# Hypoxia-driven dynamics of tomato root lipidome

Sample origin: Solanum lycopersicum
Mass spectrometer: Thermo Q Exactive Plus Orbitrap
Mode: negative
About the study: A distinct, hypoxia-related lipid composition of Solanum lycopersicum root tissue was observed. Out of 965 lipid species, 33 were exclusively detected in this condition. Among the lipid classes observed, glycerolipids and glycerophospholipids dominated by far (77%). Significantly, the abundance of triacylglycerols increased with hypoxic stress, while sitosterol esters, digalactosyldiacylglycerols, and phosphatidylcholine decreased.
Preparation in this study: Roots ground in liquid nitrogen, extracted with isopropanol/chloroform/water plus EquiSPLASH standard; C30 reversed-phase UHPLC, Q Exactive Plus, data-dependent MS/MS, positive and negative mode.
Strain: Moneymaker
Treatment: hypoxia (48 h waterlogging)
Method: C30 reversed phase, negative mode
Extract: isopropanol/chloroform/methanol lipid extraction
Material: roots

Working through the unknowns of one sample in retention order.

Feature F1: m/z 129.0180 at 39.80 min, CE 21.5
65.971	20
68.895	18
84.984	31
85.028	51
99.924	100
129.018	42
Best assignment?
Likely inorganic or metal-containing ion. The spectrum may be mixed.

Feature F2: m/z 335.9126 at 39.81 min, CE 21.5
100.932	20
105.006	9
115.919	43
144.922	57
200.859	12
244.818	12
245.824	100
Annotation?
Likely inorganic or metal-containing ion.

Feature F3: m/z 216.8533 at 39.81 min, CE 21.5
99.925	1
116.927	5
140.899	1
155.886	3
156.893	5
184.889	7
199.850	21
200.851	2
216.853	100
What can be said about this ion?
Likely inorganic or metal-containing ion.

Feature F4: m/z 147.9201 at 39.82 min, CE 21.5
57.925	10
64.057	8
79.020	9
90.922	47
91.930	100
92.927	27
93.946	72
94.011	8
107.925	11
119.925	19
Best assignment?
Likely inorganic or metal-containing ion.

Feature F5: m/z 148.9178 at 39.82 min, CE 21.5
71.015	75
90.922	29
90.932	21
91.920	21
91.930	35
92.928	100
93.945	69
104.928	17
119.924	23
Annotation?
Likely inorganic or metal-containing ion.

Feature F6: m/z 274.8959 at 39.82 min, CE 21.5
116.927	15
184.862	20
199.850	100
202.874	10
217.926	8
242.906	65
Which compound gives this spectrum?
Likely inorganic or metal-containing ion.

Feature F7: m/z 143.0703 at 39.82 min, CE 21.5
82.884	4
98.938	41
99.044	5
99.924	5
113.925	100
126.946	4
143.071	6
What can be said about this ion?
Likely inorganic or metal-containing ion. The spectrum may be mixed.

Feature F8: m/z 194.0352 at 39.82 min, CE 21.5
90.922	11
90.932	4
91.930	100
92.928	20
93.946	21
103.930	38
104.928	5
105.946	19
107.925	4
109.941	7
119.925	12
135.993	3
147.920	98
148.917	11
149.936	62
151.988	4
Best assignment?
Likely inorganic or metal-containing ion. The spectrum may be mixed.

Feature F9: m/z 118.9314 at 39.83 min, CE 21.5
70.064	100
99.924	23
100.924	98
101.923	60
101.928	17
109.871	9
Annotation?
Likely inorganic or metal-containing ion. The spectrum may be mixed.

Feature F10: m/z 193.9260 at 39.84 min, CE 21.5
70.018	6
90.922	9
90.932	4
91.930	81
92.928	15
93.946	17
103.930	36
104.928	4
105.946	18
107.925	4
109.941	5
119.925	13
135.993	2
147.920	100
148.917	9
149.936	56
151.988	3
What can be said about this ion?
Likely inorganic or metal-containing ion.

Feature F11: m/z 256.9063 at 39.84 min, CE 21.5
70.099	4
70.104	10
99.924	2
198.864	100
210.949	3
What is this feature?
Likely inorganic or metal-containing ion. This scan alone may not settle the call.

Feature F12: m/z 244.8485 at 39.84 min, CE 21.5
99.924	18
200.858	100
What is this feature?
Likely inorganic or metal-containing ion. This scan alone may not settle the call.

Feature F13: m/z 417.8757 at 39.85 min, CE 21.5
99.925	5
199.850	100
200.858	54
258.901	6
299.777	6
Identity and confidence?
Likely inorganic or metal-containing ion.

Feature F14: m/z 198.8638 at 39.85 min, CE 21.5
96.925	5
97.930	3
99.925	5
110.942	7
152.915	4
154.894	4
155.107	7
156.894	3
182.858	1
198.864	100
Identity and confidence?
Likely inorganic or metal-containing ion.

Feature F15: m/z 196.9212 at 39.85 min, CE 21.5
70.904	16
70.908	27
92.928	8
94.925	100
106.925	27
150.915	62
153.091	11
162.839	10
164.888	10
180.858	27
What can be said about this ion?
Likely inorganic or metal-containing ion.

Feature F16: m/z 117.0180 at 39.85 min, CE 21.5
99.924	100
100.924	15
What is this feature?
Likely inorganic or metal-containing ion. This scan alone may not settle the call. The spectrum may be mixed.
